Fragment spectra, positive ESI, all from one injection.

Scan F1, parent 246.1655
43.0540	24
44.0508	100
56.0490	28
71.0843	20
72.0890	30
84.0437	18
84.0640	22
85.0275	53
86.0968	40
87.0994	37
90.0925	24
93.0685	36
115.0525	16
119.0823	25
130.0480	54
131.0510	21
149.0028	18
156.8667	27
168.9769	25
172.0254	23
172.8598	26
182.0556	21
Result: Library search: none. No formula scored well. Fragments with one fitting formula: 86.0968 C5H12N+, 43.0540 C3H7+. Commonly read as 86.0968 (leucine or isoleucine immonium), though other structures fit.

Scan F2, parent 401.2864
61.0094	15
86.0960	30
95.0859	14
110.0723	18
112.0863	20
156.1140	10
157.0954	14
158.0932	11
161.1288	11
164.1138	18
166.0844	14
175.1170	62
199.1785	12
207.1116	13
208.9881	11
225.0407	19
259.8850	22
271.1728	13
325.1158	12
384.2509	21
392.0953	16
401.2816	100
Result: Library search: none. No formula scored well. Fragments with one fitting formula: 95.0859 C7H11+, 86.0960 C5H12N+. Commonly read as 86.0960 (leucine or isoleucine immonium), though other structures fit.

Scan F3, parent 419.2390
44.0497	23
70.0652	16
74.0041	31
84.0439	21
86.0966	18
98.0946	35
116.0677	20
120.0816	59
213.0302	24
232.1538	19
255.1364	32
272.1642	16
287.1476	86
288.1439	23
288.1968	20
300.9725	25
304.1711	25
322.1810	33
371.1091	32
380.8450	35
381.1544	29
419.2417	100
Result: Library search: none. No formula scored well. Fragments with one fitting formula: 120.0816 C8H10N+, 86.0966 C5H12N+, 84.0439 C4H6NO+, 70.0652 C4H8N+, 44.0497 C2H6N+. Commonly read as 120.0816 (phenylalanine immonium), 86.0966 (leucine or isoleucine immonium), 84.0439 (glutamate or glutamine fragment), though other structures fit.

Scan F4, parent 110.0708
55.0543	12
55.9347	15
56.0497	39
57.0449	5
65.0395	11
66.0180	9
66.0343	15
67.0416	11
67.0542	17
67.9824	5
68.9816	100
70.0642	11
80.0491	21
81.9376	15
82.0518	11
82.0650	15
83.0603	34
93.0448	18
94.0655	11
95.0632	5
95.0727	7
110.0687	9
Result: C5H8N3+; most likely C5H7N3 as [M+H]+. No structure assigned.

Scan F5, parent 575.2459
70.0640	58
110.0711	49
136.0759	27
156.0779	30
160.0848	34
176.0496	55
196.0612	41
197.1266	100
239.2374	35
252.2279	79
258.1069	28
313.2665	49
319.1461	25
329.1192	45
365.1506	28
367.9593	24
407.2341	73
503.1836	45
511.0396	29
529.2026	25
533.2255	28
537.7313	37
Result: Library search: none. No formula scored well. Losses from the precursor: C2H6O to 529.2026. Fragments with one fitting formula: 70.0640 C4H8N+. Commonly read as 70.0640 (proline immonium), though other structures fit.

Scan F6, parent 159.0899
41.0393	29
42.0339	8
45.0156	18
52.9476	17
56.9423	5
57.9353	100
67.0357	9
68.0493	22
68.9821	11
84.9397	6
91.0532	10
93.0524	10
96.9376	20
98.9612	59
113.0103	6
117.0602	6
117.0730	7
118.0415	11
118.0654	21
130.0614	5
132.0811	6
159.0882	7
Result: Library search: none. No formula scored well. Fragments with one fitting formula: 68.0493 C4H6N+, 42.0339 C2H4N+, 41.0393 C3H5+.

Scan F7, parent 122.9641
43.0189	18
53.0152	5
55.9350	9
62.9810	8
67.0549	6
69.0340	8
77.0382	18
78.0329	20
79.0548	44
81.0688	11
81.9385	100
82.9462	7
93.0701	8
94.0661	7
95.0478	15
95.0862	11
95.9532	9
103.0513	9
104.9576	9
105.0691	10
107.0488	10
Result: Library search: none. No formula scored well.

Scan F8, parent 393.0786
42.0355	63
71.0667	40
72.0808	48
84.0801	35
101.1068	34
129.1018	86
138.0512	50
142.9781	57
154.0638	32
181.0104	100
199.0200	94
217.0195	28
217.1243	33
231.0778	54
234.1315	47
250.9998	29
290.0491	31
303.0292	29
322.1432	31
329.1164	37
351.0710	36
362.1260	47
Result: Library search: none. Tentative formulas, best first: C14H21N2O7S2+ (71% of fragment height). Fragments with one fitting formula: 101.1068 C5H13N2+, 84.0801 C5H10N+, 72.0808 C4H10N+. Commonly read as 84.0801 (lysine or pipecolate immonium), though other structures fit.

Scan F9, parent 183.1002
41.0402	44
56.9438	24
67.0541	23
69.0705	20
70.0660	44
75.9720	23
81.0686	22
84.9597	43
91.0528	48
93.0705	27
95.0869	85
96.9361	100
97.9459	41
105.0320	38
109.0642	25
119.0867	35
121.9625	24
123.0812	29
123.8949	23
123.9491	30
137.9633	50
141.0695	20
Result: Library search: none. No formula scored well. Fragments with one fitting formula: 93.0705 C7H9+, 69.0705 C5H9+, 67.0541 C5H7+.

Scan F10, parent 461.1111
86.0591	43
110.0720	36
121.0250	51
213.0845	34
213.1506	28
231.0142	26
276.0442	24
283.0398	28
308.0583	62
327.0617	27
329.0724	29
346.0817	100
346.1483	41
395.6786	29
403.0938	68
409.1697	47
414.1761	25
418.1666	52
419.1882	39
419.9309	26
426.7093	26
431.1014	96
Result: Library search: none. No formula scored well. Losses from the precursor: CH2O to 431.1014. Fragments with one fitting formula: 86.0591 C4H8NO+.

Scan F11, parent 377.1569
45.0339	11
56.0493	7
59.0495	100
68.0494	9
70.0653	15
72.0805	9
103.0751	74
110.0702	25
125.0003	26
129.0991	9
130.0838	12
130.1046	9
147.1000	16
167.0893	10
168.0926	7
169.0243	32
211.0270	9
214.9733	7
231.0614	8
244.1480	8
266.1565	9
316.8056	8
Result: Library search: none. No formula scored well. Fragments with one fitting formula: 72.0805 C4H10N+, 70.0653 C4H8N+, 68.0494 C4H6N+, 59.0495 C3H7O+, 56.0493 C3H6N+, 45.0339 C2H5O+. Commonly read as 70.0653 (proline immonium), though other structures fit.

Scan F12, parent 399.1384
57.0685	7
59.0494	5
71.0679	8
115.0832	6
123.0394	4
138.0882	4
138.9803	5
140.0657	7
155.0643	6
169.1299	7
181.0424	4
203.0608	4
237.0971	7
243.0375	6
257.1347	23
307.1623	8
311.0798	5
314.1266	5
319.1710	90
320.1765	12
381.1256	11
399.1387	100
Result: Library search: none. No formula scored well. Losses from the precursor: H2O to 381.1256, HPO3 to 319.1710. Fragments with one fitting formula: 59.0494 C3H7O+.

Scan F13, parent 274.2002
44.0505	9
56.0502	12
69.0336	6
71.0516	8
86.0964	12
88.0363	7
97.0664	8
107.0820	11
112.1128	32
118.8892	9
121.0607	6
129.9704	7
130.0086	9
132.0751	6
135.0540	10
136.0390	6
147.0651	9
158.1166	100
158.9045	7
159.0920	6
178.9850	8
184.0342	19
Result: Ion formula probably C14H28NO4+.
Peaks:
m/z 44.0505 C2H6N+
m/z 56.0502 C3H6N+
m/z 69.0336 C4H5O+
m/z 86.0964 C5H12N+
m/z 112.1128 C7H14N+
m/z 147.0651 C6H11O4+
m/z 158.1166 C8H16NO2+

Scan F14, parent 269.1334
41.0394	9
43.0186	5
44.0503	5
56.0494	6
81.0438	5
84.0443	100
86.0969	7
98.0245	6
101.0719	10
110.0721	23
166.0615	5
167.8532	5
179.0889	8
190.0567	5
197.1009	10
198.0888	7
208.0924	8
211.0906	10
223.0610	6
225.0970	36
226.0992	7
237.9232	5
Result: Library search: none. Tentative formulas, best first: C9H21N2O7+ (77% of fragment height). Fragments with one fitting formula: 101.0719 C4H9N2O+, 98.0245 C4H4NO2+, 86.0969 C5H12N+, 84.0443 C4H6NO+, 56.0494 C3H6N+, 41.0394 C3H5+. Commonly read as 84.0443 (glutamate or glutamine fragment), though other structures fit.

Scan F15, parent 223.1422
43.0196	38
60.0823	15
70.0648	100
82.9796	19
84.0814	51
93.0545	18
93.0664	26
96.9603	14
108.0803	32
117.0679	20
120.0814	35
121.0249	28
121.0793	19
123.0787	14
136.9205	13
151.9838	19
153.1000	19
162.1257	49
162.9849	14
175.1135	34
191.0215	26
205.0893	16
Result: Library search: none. No formula scored well. Fragments with one fitting formula: 108.0803 C7H10N+, 84.0814 C5H10N+, 70.0648 C4H8N+. Commonly read as 84.0814 (lysine or pipecolate immonium), 70.0648 (proline immonium), though other structures fit.

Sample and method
Source: Homo sapiens
MS platform: 6545 Q-TOF LC/MS
Title: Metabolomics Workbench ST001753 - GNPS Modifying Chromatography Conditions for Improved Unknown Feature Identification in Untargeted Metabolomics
Tags: GNPS
